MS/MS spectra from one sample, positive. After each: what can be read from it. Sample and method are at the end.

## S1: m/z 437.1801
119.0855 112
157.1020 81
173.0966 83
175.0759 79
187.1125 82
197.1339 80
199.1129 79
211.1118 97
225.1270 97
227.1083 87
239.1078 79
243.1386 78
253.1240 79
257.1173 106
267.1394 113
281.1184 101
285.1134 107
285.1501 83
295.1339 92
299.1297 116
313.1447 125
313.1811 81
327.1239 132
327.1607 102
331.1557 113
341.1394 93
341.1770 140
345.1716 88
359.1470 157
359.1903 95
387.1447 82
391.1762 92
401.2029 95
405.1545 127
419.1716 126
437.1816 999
Losses from the precursor: CH4O to 405.1545, C6H12O6 to 257.1173. Ion C22H29O9+, likely [M+H]+ of C22H28O9; structure open. RT = 7.2 min

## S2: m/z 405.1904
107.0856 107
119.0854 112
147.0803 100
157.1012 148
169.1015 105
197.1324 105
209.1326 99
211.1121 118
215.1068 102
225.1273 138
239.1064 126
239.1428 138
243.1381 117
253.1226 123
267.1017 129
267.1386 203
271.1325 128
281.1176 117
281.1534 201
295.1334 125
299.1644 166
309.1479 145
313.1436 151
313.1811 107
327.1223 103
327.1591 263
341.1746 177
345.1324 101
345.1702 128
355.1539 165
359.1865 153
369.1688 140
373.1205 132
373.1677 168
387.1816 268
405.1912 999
Losses from the precursor: 2 H2O to 369.1688, C2H4O2 to 345.1702, CH2O2 + H2O to 341.1746, C6H12O6 to 225.1273. Ion C22H29O7+, likely [M+H]+ of C22H28O7; structure open. Confidence 0.85. RT = 7.2 min

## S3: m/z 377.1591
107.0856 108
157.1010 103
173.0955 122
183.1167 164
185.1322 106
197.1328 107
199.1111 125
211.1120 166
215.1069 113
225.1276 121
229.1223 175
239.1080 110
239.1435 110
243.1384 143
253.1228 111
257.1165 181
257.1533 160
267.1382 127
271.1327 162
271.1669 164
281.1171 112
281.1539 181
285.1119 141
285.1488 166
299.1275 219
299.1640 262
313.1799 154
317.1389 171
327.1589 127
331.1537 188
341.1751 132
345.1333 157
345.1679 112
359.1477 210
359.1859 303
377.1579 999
Losses from the precursor: H2O to 359.1477, CH4O to 345.1333, CH2O2 to 331.1537, C2H4O2 to 317.1389. The ion is C20H25O7+. Possibly formed in the source. Confidence 1.00. RT = 7.3 min

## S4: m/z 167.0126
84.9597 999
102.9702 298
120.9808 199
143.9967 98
Reads as inorganic or metal-containing ion. Confidence 0.80. RT = 7.3 min

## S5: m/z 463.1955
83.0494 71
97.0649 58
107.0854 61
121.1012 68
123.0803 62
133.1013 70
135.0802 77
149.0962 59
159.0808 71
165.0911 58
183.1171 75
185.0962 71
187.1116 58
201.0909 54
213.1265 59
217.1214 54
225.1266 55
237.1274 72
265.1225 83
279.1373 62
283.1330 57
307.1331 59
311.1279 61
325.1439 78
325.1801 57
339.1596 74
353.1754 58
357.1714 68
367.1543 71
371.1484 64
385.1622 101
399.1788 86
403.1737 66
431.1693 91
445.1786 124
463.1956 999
Losses from the precursor: CH4O to 431.1693, C2H4O2 to 403.1737, CH2O2 + H2O to 399.1788, C6H12O6 to 283.1330. Tentative composition C24H31O9+. Confidence 0.57. RT = 7.3 min.
Candidates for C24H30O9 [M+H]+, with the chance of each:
  COC(=O)C1CC(OC(C)=O)C(=O)C2C1(C)CCC1C(=O)OC(C(O)c3ccco3)CC12C, p=0.13
  other, p=0.87

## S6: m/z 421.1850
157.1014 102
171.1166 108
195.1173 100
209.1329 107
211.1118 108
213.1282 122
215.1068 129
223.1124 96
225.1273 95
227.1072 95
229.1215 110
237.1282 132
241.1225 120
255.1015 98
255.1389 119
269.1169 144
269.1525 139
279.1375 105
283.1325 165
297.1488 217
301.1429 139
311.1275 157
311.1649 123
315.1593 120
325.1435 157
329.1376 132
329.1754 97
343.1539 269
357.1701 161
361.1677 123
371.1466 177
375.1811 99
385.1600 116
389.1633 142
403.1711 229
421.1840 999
Losses from the precursor: CH2O2 + H2O to 357.1701, C6H12O6 to 241.1225. Ion C22H29O8+, likely [M+H]+ of C22H28O8; structure open. Confidence 0.87. RT = 7.3 min

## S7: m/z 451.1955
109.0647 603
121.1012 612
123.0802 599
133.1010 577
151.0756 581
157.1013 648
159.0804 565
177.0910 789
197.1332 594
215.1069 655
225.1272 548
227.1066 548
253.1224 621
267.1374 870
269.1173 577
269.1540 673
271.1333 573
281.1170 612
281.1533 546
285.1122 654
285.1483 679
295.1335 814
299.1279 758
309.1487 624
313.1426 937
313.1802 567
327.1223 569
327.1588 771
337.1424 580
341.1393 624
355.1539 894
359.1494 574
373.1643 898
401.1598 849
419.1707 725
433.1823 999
Losses from the precursor: CH4O to 419.1707, C6H12O6 to 271.1333. The ion is C23H31O9+. Confidence 0.99. RT = 7.3 min

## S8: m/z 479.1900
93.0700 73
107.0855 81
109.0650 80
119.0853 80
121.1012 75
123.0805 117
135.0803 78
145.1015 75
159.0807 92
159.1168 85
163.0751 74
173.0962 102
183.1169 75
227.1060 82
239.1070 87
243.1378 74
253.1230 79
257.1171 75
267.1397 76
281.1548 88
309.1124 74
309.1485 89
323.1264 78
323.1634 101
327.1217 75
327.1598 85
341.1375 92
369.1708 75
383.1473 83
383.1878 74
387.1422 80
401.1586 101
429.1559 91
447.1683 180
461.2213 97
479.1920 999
Tentative composition C24H31O10+. This scan alone may not settle the call. Confidence 0.63. RT = 7.3 min

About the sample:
Source given for the study: environmental samples
Acquired on: Q Exactive
Preparation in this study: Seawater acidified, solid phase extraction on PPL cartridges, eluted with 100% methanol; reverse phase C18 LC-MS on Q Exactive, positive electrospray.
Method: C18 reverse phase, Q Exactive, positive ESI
Extract: solid phase extraction (PPL), methanol
Material: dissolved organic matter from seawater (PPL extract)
Data set: Lab ETNP 2017 and 2018
